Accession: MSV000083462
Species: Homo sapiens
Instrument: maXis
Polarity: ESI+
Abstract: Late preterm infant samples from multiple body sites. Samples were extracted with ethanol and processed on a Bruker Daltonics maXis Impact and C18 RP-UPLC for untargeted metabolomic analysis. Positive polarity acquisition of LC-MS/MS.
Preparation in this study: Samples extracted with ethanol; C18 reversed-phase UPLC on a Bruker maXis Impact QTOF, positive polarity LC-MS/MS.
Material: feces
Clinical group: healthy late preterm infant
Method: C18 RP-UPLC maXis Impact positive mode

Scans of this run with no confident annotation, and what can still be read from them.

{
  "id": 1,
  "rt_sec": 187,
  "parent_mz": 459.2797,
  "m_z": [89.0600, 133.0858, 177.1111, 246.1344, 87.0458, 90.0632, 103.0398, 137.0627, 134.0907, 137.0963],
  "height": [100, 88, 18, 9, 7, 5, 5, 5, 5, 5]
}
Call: [M+H]+ of C20H42O11, probably decaethylene glycol, OCCOCCOCCOCCOCCOCCOCCOCCOCCOCCO. Class: Organooxygen compounds.
Chance of each structure for C20H42O11 [M+H]+: decaethylene glycol, OCCOCCOCCOCCOCCOCCOCCOCCOCCOCCO, p=88% | not listed, p=12%
Peaks: 89.0600 C4H9O2+ from *CCOCCO | 103.0398 C4H7O3+ | 133.0858 C6H13O3+ from *CCOCCOCCO | 137.0963 C9H13O+ | 177.1111 C8H17O4+ from *CCOCCOCCOCCO

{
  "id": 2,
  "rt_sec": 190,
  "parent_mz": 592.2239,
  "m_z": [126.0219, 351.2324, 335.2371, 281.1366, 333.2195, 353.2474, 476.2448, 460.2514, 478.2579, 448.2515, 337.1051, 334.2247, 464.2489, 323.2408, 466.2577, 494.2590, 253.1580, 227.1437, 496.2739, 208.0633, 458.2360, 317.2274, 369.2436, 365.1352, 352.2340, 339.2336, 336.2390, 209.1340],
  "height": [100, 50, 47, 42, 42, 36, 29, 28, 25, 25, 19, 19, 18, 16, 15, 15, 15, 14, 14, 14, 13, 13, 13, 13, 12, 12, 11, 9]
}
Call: Best ion formula, uncertain: C26H42NO10S2+. Class: Steroids and steroid derivatives.
Peaks: 126.0219 C2H8NO3S+ | 208.0633 C7H14NO4S+ | 227.1437 C16H19O+ | 253.1580 C18H21O+ | 317.2274 C24H29+ | 333.2195 C24H29O+ | 335.2371 C24H31O+ | 351.2324 C24H31O2+ | 353.2474 C24H33O2+ | 460.2514 C22H38NO9+ | 476.2448 C23H40O8S+• | 494.2590 C26H40NO6S+ | 496.2739 C26H42NO6S+

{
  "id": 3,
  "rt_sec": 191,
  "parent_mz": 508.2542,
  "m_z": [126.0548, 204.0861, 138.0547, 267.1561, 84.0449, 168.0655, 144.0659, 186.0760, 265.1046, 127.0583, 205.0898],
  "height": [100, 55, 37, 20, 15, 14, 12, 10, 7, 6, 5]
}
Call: Best ion formula, uncertain: C26H38NO9+.
Chance of each structure for C26H37NO9 [M+H]+: CC(=O)NC1C(OC2C(O)C(O)C3(C)CCC4c5ccc(O)cc5CCC4C23)OC(CO)C(O)C1O, p=27% | CC(=O)NC1C(OC2C(O)C(O)C3C4CCc5cc(O)ccc5C4CCC23C)OC(CO)C(O)C1O (in silico), p=4% | CC(=O)NC1C(OC2C(O)C3C4CCc5cc(O)ccc5C4CCC3(C)C2O)OC(CO)C(O)C1O (in silico), p=3% | not listed, p=66%
Peaks: 84.0449 C4H6NO+ | 126.0548 C6H8NO2+ | 138.0547 C7H8NO2+ | 144.0659 C6H10NO3+ | 168.0655 C8H10NO3+ | 186.0760 C8H12NO4+ | 204.0861 C8H14NO5+

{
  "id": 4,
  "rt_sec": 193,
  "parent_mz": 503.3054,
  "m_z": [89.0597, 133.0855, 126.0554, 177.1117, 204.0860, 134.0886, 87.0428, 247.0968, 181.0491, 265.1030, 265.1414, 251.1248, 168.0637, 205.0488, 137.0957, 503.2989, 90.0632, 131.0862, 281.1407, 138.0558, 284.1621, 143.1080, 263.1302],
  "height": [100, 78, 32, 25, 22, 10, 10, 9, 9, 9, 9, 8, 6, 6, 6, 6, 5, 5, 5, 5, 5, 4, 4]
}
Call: [M+H]+ of C22H46O12, probably undecaethylene glycol, OCCOCCOCCOCCOCCOCCOCCOCCOCCOCCOCCO. Class: Organooxygen compounds.
Chance of each structure for C22H46O12 [M+H]+: undecaethylene glycol, OCCOCCOCCOCCOCCOCCOCCOCCOCCOCCOCCO, p=89% | not listed, p=11%
Peaks: 89.0597 C4H9O2+ from *CCOCCO | 131.0862 C10H11+ | 133.0855 C6H13O3+ from *CCOCCOCCO | 137.0957 C9H13O+ | 177.1117 C8H17O4+ from *CCOCCOCCOCCO | 181.0491 C9H9O4+ | 205.0488 C11H9O4+ | 247.0968 C14H15O4+

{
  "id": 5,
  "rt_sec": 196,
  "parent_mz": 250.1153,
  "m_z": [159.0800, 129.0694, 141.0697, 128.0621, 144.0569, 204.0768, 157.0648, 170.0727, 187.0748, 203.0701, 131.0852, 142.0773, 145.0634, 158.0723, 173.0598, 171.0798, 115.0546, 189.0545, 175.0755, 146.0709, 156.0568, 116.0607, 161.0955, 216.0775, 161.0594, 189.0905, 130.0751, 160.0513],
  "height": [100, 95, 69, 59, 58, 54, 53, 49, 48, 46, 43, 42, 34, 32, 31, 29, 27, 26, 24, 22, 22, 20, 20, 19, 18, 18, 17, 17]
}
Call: The ion is C14H17O4+. What was isolated is the M+1 isotope of that ion.

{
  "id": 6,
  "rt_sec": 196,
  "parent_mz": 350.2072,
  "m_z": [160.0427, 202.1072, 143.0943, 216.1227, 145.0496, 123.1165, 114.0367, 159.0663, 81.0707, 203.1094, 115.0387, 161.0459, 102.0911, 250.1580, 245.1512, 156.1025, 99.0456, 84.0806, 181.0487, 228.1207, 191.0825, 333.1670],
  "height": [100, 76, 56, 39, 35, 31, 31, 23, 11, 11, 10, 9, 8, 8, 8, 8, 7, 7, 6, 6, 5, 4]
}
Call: Best ion formula, uncertain: C18H28N3O4+. Class: Polypeptides. This scan alone may not settle the call.
Peaks: 81.0707 C6H9+ | 84.0806 C5H10N+ | 102.0911 C5H12NO+ | 123.1165 C9H15+ | 145.0496 C6H9O4+ | 156.1025 C8H14NO2+ | 181.0487 C9H9O4+ | 191.0825 C10H11N2O2+ | 202.1072 C9H16NO4+ | 216.1227 C10H18NO4+

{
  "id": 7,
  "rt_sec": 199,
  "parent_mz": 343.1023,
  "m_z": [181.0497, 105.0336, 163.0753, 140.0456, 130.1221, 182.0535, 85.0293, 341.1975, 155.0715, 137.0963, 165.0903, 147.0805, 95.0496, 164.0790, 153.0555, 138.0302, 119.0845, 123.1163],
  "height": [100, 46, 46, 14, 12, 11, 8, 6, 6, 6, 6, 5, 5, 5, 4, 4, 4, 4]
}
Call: [M+H-H2O]+ of C15H20O10; a weak lead is COc1cc(C(=O)OCC2OC(O)C(O)C(O)C2O)cc(OC)c1O or something close to it.
Chance of each structure for C15H20O10 [M+H-H2O]+: COc1cc(C(=O)OCC2OC(O)C(O)C(O)C2O)cc(OC)c1O, p=42% | Benzoic acid + 1O, 2MeO, O-Hex, COc1cc(C(=O)OC2OC(CO)C(O)C(O)C2O)cc(OC)c1O, p=8% | COc1cc(C(=O)OC2C(O)OC(CO)C(O)C2O)cc(OC)c1O, p=3% | COc1cc(C(=O)OC2C(O)C(O)OC(CO)C2O)cc(OC)c1O (in silico), p=3% | not listed, p=44%
Peaks: 85.0293 C4H5O2+ | 95.0496 C6H7O+ | 105.0336 C7H5O+ | 119.0845 C9H11+ | 123.1163 C9H15+ | 137.0963 C9H13O+ | 147.0805 C10H11O+ | 153.0555 C8H9O3+ | 163.0753 C10H11O2+ | 165.0903 C10H13O2+ | 181.0497 C9H9O4+

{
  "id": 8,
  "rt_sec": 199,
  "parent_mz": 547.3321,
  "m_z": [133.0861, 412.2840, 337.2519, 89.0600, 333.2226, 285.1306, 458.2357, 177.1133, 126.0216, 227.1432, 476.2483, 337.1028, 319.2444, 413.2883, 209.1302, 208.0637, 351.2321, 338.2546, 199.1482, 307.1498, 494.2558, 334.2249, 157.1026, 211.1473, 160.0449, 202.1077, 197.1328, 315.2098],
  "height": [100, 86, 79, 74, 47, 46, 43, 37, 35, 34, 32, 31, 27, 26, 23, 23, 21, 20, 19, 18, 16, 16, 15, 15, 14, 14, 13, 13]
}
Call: The ion is C24H51O13+. This scan alone may not settle the call.

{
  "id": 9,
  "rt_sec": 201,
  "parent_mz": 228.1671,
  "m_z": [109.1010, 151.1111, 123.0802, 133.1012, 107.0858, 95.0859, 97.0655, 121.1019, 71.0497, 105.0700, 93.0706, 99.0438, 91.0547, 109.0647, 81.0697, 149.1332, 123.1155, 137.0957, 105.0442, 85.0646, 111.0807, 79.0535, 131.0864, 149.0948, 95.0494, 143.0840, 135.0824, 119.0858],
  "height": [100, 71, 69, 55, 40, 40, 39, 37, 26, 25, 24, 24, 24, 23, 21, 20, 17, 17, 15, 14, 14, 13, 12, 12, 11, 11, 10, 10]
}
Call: C13H23O3+; most likely C13H22O3 as [M+H]+. No structure assigned. What was isolated is the M+1 isotope of that ion.

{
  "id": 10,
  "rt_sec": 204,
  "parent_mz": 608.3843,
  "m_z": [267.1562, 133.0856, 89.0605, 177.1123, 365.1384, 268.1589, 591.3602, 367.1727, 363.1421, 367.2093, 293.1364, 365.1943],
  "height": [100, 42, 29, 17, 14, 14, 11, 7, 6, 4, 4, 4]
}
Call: Best ion formula, uncertain: C26H58NO14+. Some main peaks are unassigned, so the spectrum may be mixed.

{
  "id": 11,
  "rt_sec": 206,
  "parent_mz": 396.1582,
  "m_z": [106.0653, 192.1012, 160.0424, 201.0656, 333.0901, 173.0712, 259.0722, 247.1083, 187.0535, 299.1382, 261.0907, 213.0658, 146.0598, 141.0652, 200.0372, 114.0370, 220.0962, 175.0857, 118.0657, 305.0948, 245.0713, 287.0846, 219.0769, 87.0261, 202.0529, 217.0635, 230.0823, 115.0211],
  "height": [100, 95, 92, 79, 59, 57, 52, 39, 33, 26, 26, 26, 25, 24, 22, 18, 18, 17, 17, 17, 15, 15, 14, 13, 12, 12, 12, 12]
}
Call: C18H26N3O5S+; most likely C18H25N3O5S as [M+H]+. No structure assigned. Class: Carboxylic acids and derivatives.
Chance of each structure for C18H25N3O5S [M+H]+: CCOC(=O)C(NC(=O)C(N)c1ccccc1)C1NC(C(=O)O)C(C)(C)S1 (in silico), p=21% | not listed, p=79%
Peaks: 87.0261 C4H7S+ | 106.0653 C7H8N+ | 114.0370 C5H8NS+ | 115.0211 C5H7OS+ | 118.0657 C8H8N+ | 141.0652 C6H9N2O2+ | 146.0598 C9H8NO+ | 160.0424 C6H10NO2S+ | 173.0712 C10H9N2O+ | 175.0857 C10H11N2O+ | 192.1012 C11H14NO2+ | 200.0372 C8H10NO3S+ | 201.0656 C11H9N2O2+ | 202.0529 C8H12NO3S+ | 213.0658 C12H9N2O2+ | 219.0769 C11H11N2O3+ | 220.0962 C12H14NO3+ | 230.0823 C13H12NO3+ | 245.0713 C16H9N2O+ | 247.1083 C13H15N2O3+ | 259.0722 C13H11N2O4+ | 261.0907 C10H17N2O4S+ | 287.0846 C15H15N2O2S+ | 299.1382 C17H19N2O3+ | 305.0948 C15H17N2O3S+ | 333.0901 C16H17N2O4S+

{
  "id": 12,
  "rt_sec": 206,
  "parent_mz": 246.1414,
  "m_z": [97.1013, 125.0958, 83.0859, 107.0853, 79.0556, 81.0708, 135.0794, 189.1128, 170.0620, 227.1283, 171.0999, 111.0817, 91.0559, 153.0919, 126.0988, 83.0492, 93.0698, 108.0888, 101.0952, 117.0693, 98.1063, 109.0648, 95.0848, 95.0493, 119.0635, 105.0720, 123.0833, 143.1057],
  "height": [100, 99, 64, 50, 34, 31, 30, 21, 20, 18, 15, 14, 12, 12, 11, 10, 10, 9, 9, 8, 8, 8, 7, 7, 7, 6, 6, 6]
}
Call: Best ion formula, uncertain: C12H21O5+. What was isolated is the M+1 isotope of that ion.

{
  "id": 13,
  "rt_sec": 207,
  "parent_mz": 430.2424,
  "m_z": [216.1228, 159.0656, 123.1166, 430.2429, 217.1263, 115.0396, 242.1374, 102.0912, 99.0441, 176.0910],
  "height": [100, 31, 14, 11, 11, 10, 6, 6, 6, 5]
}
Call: [M+H]+ of C21H35NO8, probably COC(=O)CCC(=O)OCCN1C(C)(C)CC(OC(=O)CCC(=O)OC)CC1(C)C. Class: Carboxylic acids and derivatives.
Chance of each structure for C21H35NO8 [M+H]+: COC(=O)CCC(=O)OCCN1C(C)(C)CC(OC(=O)CCC(=O)OC)CC1(C)C, p=78% | not listed, p=22%
Peaks: 99.0441 C5H7O2+ | 102.0912 C5H12NO+ | 115.0396 C5H7O3+ from *C(=O)CCC(=O)OC | 123.1166 C9H15+ | 159.0656 C7H11O4+ from *CCOC(=O)CCC(=O)OC | 176.0910 C7H14NO4+ | 216.1228 C10H18NO4+ | 242.1374 C12H20NO4+ | 430.2429 precursor

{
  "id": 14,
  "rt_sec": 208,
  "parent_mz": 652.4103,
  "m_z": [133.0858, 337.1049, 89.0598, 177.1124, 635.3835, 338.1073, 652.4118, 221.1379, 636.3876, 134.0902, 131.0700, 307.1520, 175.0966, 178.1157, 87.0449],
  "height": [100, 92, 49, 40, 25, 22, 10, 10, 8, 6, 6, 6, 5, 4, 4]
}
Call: Tentatively HO-PEG14-OH, OCCOCCOCCOCCOCCOCCOCCOCCOCCOCCOCCOCCOCCOCCO (C28H58O15, [M+NH4]+).
Chance of each structure for C28H58O15 [M+NH4]+: HO-PEG14-OH, OCCOCCOCCOCCOCCOCCOCCOCCOCCOCCOCCOCCOCCOCCO, p=60% | not listed, p=40%
Peaks: 87.0449 C4H7O2+ | 89.0598 C4H9O2+ | 131.0700 C6H11O3+ | 133.0858 C6H13O3+ | 175.0966 C8H15O4+ | 177.1124 C8H17O4+ | 221.1379 C10H21O5+ | 307.1520 C17H23O5+ | 635.3835 C28H59O15+ | 652.4118 precursor

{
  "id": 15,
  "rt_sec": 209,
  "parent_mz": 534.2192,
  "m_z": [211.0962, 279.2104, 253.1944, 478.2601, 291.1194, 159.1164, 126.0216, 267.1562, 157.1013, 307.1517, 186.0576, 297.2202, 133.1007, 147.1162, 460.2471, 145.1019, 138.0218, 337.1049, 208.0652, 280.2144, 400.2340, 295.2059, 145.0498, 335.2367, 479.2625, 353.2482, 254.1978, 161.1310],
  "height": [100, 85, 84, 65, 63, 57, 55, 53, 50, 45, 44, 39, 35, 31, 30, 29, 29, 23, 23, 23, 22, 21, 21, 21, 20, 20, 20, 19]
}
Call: Low-mass fragments fit 159.1164 C12H15+, 157.1013 C12H13+, 147.1162 C11H15+, 145.1019 C11H13+, 133.1007 C10H13+.

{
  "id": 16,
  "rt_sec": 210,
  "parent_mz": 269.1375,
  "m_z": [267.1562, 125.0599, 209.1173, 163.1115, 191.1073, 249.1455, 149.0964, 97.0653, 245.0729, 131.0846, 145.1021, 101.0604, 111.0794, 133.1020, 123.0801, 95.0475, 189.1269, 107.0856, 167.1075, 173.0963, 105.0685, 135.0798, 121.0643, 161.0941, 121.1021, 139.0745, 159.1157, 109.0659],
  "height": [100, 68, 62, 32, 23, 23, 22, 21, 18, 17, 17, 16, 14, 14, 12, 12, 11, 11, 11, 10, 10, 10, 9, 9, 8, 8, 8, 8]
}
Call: Best ion formula, uncertain: C14H21O5+.
Peaks: 97.0653 C6H9O+ | 101.0604 C5H9O2+ | 107.0856 C8H11+ | 111.0794 C7H11O+ | 121.0643 C8H9O+ | 121.1021 C9H13+ | 123.0801 C8H11O+ | 125.0599 C7H9O2+ | 131.0846 C10H11+ | 133.1020 C10H13+ | 135.0798 C9H11O+ | 139.0745 C8H11O2+ | 145.1021 C11H13+ | 149.0964 C10H13O+ | 159.1157 C12H15+ | 163.1115 C11H15O+ | 167.1075 C10H15O2+ | 173.0963 C12H13O+ | 189.1269 C13H17O+ | 191.1073 C12H15O2+ | 209.1173 C12H17O3+

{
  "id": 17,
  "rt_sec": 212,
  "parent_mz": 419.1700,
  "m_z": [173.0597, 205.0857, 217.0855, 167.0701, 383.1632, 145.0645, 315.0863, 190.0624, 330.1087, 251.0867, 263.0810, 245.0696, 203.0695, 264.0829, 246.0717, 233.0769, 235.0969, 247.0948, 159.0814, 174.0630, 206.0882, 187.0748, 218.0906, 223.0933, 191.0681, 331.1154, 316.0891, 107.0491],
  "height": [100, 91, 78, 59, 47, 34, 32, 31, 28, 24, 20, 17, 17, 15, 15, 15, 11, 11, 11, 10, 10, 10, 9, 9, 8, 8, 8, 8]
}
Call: [M+H]+ of C22H26O8, probably syringaresinol, COc1cc(C2OCC3C(c4cc(OC)c(O)c(OC)c4)OCC23)cc(OC)c1O. Class: Furanoid lignans.
Chance of each structure for C22H26O8 [M+H]+: syringaresinol, COc1cc(C2OCC3C(c4cc(OC)c(O)c(OC)c4)OCC23)cc(OC)c1O, p=70% | COc1cc(O)cc(OC)c1C1OCC2C(c3c(OC)cc(O)cc3OC)OCC12, p=5% | not listed, p=25%
Peaks: 107.0491 C7H7O+ | 145.0645 C10H9O+ | 159.0814 C11H11O+ | 167.0701 C9H11O3+ | 173.0597 C11H9O2+ | 187.0748 C12H11O2+ | 190.0624 C11H10O3+• | 203.0695 C12H11O3+ | 205.0857 C12H13O3+ | 217.0855 C13H13O3+ | 235.0969 C13H15O4+ | 246.0717 C10H14O7+• | 247.0948 C14H15O4+ | 315.0863 C17H15O6+ | 330.1087 C18H18O6+• | 331.1154 C18H19O6+

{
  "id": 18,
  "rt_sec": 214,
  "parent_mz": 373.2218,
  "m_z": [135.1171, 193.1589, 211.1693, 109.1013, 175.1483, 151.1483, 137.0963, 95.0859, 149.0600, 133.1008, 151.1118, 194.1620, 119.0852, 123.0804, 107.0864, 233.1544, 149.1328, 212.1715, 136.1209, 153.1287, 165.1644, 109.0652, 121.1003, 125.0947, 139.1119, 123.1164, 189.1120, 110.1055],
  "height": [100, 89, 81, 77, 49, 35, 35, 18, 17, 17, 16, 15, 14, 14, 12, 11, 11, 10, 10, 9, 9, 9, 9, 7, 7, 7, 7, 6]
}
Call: C19H33O7+; most likely C19H32O7 as [M+H]+. No structure assigned. Class: Fatty Acyls.
Chance of each structure for C19H32O7 [M+H]+: CC1=CC(=O)CC(C)(C)C1CCC(C)OC1OC(CO)C(O)C(O)C1O, p=12% | not listed, p=88%
Peaks: 95.0859 C7H11+ | 107.0864 C8H11+ | 109.0652 C7H9O+ | 109.1013 C8H13+ | 119.0852 C9H11+ | 121.1003 C9H13+ | 123.0804 C8H11O+ | 123.1164 C9H15+ | 133.1008 C10H13+ | 135.1171 C10H15+ | 137.0963 C9H13O+ | 139.1119 C9H15O+ | 149.0600 C9H9O2+ | 149.1328 C11H17+ | 151.1118 C10H15O+ | 151.1483 C11H19+ | 165.1644 C12H21+ | 175.1483 C13H19+ | 189.1120 C9H17O4+ | 193.1589 C13H21O+ | 211.1693 C13H23O2+

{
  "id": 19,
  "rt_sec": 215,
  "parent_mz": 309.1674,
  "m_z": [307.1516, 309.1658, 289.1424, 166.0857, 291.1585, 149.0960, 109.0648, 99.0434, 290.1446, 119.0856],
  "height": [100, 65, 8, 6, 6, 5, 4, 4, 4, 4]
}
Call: Best ion formula, uncertain: C15H26NaO5+. This scan alone may not settle the call.
